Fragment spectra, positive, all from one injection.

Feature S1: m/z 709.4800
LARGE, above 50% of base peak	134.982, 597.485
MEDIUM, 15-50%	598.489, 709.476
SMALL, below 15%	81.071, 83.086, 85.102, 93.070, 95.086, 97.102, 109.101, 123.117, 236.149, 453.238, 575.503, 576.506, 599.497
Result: Tentatively CCCCCC=CCC=CCCCCCCCCCC(=O)OC(COC(=O)CCCCCCCCCCCCC)COP(=O)(O)OC or a related isomer (C38H71O8P, [M+Na]+). Class: Glycerophospholipids. It comes off at 7.2 min.
Chance of each structure for C38H71O8P [M+Na]+: CCCCCC=CCC=CCCCCCCCC(=O)OC(COC(=O)CCCCCCCCCCCCCCC)COP(=O)(O)OC (0.21); CCCC=CCC=CCCCCCCCC(=O)OC(COC(=O)CCCCCCCCCCCCCCCCC)COP(=O)(O)OC (0.04); CCCCCC=CCC=CCCCCCCCCCC(=O)OC(COC(=O)CCCCCCCCCCCCC)COP(=O)(O)OC (0.03); CCCCCCC=CCC=CCCCCCCCC(=O)OC(COC(=O)CCCCCCCCCCCCCC)COP(=O)(O)OC (0.03); something else (0.69)
Peak assignments: m/z 709.476 precursor; m/z 453.238 C22H39NaO6P+; m/z 134.982 CH5NaO4P+; m/z 123.117 C9H15+; m/z 109.101 C8H13+; m/z 95.086 C7H11+; m/z 85.102 C6H13+; m/z 83.086 C6H11+; m/z 81.071 C6H9+

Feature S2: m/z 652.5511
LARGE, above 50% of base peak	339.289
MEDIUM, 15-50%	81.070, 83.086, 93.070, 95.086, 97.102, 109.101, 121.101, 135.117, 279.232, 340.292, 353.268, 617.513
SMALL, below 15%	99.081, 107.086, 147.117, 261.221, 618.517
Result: Best ion formula, uncertain: C39H74NO6+. It comes off at 7.2 min.
Peak assignments: m/z 617.513 C39H69O5+ (loss of H2O + NH3); m/z 353.268 C21H37O4+; m/z 339.289 C21H39O3+; m/z 279.232 C18H31O2+; m/z 261.221 C18H29O+; m/z 147.117 C11H15+; m/z 135.117 C10H15+; m/z 121.101 C9H13+; m/z 109.101 C8H13+; m/z 107.086 C8H11+; m/z 99.081 C6H11O+; m/z 97.102 C7H13+; m/z 95.086 C7H11+; m/z 93.070 C7H9+; m/z 83.086 C6H11+; m/z 81.070 C6H9+

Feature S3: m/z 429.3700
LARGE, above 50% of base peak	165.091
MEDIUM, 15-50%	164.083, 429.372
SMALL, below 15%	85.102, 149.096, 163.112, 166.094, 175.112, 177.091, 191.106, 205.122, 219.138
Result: Ion C29H49O2+, likely [M+H]+ of C29H48O2; structure open. Class: Prenol lipids. It comes off at 7.2 min.
Chance of each structure for C29H48O2 [M+H]+: C=C(C)CCCC(C)CCCC(C)CCCC1(C)CCc2c(C)c(O)c(C)c(C)c2O1 (0.30); C=C(C)C(CCC(C)CCCC(C)C)CCC1(C)CCc2c(C)c(O)c(C)c(C)c2O1 (0.03); something else (0.67)
Peak assignments: m/z 429.372 precursor; m/z 219.138 C14H19O2+; m/z 205.122 C13H17O2+; m/z 191.106 C12H15O2+; m/z 177.091 C11H13O2+; m/z 165.091 C10H13O2+; m/z 164.083 C10H12O2+•; m/z 163.112 C11H15O+; m/z 149.096 C10H13O+

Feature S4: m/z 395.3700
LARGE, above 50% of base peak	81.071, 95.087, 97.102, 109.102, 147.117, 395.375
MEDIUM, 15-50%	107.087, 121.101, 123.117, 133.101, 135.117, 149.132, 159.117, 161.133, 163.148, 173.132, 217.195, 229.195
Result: Fragments with one fitting formula: 173.132 C13H17+, 163.148 C12H19+, 161.133 C12H17+, 159.117 C12H15+, 149.132 C11H17+, 147.117 C11H15+, 135.117 C10H15+, 133.101 C10H13+, 123.117 C9H15+, 121.101 C9H13+, 109.102 C8H13+, 97.102 C7H13+, 81.071 C6H9+. No confident formula. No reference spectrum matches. It comes off at 7.2 min.

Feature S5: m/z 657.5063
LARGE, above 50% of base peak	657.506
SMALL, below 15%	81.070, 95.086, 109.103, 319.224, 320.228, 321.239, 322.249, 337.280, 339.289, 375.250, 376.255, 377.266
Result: Best ion formula, uncertain: C39H70NaO6+. It comes off at 7.2 min.
Peak assignments: m/z 657.506 precursor; m/z 377.266 C21H38NaO4+; m/z 375.250 C21H36NaO4+; m/z 321.239 C18H34NaO3+; m/z 319.224 C18H32NaO3+; m/z 95.086 C7H11+; m/z 81.070 C6H9+

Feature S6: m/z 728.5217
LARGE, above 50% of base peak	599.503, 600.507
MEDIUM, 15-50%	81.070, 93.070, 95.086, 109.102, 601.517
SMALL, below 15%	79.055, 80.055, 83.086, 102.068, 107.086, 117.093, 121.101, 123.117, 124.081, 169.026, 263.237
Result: Best ion formula, uncertain: C40H75NO8P+. It comes off at 7.2 min.
Peak assignments: m/z 599.503 C39H67O4+; m/z 263.237 C18H31O+; m/z 169.026 C4H10O5P+; m/z 123.117 C9H15+; m/z 121.101 C9H13+; m/z 109.102 C8H13+; m/z 107.086 C8H11+; m/z 95.086 C7H11+; m/z 93.070 C7H9+; m/z 83.086 C6H11+; m/z 81.070 C6H9+; m/z 79.055 C6H7+

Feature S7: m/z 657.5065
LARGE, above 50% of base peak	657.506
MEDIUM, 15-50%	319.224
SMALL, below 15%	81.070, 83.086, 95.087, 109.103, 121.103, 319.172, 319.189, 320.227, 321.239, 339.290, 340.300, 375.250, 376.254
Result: Best ion formula, uncertain: C39H70NaO6+. It comes off at 7.3 min.
Peak assignments: m/z 657.506 precursor; m/z 375.250 C21H36NaO4+; m/z 339.290 C21H39O3+; m/z 319.224 C18H32NaO3+; m/z 319.189 C17H28NaO4+; m/z 83.086 C6H11+; m/z 81.070 C6H9+

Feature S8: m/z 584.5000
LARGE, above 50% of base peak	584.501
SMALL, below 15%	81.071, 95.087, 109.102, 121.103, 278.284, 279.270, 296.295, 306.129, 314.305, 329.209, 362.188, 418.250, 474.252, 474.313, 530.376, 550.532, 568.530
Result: Best ion formula, uncertain: C36H67NNaO3+. This ion alone may not settle the call. It comes off at 7.2 min.

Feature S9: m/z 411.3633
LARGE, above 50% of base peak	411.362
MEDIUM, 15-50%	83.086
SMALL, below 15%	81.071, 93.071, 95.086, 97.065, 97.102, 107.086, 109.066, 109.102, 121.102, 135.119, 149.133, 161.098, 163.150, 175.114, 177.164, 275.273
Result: Ion C29H47O+, likely [M+H]+ of C29H46O; structure open. Class: Steroids and steroid derivatives. It comes off at 7.3 min.
Chance of each structure for C29H46O [M+H]+: Stigmasta-4,6-dien-3-one, CCC(CCC(C)C1CCC2C3C=CC4=CC(=O)CCC4(C)C3CCC12C)C(C)C (0.40); Stigmasta-3,5-dien-7-one, CCC(CCC(C)C1CCC2C3C(=O)C=C4C=CCCC4(C)C3CCC12C)C(C)C (0.06); CCC(CCC(C)C1CCC2C3CC(=O)C4=CC=CCC4(C)C3CCC12C)C(C)C (0.04); something else (0.50)
Peak assignments: m/z 411.362 precursor; m/z 275.273 C20H35+; m/z 177.164 C13H21+; m/z 149.133 C11H17+; m/z 121.102 C9H13+; m/z 109.102 C8H13+; m/z 107.086 C8H11+; m/z 97.102 C7H13+; m/z 97.065 C6H9O+; m/z 95.086 C7H11+; m/z 93.071 C7H9+; m/z 83.086 C6H11+

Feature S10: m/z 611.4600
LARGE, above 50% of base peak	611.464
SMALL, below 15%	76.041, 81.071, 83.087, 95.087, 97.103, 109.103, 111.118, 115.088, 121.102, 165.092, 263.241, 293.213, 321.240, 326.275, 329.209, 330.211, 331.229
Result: Fragments with one fitting formula: 165.092 C10H13O2+, 111.118 C8H15+. No confident formula. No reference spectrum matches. It comes off at 7.2 min.

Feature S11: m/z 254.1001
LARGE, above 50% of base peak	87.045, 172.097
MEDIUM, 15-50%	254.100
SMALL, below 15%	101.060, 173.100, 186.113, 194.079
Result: [M+Na]+ of C10H17NO5; best candidate, uncertain: 2-[acetyl(2-acetyloxyethyl)amino]ethyl acetate, CC(=O)OCCN(CCOC(C)=O)C(C)=O. It comes off at 7.2 min.
Chance of each structure for C10H17NO5 [M+Na]+: 2-[acetyl(2-acetyloxyethyl)amino]ethyl acetate, CC(=O)OCCN(CCOC(C)=O)C(C)=O (0.65); something else (0.35)
Peak assignments: m/z 254.100 precursor; m/z 194.079 C8H13NNaO3+ (loss of C2H4O2); m/z 186.113 C9H16NO3+ (loss of CHNaO2); m/z 172.097 C8H14NO3+ (loss of C2H3NaO2); m/z 101.060 C5H9O2+; m/z 87.045 C4H7O2+

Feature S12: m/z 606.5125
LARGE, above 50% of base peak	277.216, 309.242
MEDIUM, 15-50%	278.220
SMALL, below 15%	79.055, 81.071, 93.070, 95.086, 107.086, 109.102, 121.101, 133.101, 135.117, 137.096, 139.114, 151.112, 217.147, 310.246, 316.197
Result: Ion C37H68NO5+, likely [M+NH4]+ of C37H64O5; structure open. Class: Glycerolipids. It comes off at 7.1 min.
Peak assignments: m/z 309.242 C19H33O3+; m/z 277.216 C18H29O2+; m/z 151.112 C10H15O+; m/z 137.096 C9H13O+; m/z 135.117 C10H15+; m/z 133.101 C10H13+; m/z 121.101 C9H13+; m/z 109.102 C8H13+; m/z 107.086 C8H11+; m/z 95.086 C7H11+; m/z 93.070 C7H9+; m/z 81.071 C6H9+; m/z 79.055 C6H7+

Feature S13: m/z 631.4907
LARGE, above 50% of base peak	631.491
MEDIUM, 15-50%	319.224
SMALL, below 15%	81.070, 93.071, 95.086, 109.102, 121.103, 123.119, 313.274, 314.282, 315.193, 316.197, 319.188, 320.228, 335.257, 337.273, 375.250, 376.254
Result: Best ion formula, uncertain: C37H68NaO6+. It comes off at 7.2 min.
Peak assignments: m/z 631.491 precursor; m/z 375.250 C21H36NaO4+; m/z 335.257 C19H36NaO3+; m/z 319.224 C18H32NaO3+; m/z 319.188 C17H28NaO4+; m/z 315.193 C18H28NaO3+; m/z 313.274 C19H37O3+; m/z 109.102 C8H13+; m/z 95.086 C7H11+; m/z 81.070 C6H9+

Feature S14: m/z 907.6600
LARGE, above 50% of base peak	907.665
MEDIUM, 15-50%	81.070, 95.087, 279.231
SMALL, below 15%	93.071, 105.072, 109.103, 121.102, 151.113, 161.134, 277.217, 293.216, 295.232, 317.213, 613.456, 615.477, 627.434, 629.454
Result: Fragments with one fitting formula: 81.070 C6H9+. No confident formula. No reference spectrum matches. It comes off at 7.3 min.

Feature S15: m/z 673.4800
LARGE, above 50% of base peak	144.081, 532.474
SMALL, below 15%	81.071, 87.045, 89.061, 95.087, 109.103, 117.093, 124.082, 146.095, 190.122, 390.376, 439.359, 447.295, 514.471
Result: Best ion formula, uncertain: C37H70O8P+. This ion alone may not settle the call. It comes off at 7.2 min.

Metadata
Source: Zea mays
MS platform: Q-Exactive
This injection: method: Q-Exactive LC-MS/MS; health: healthy
Data set: 3D-Maize I
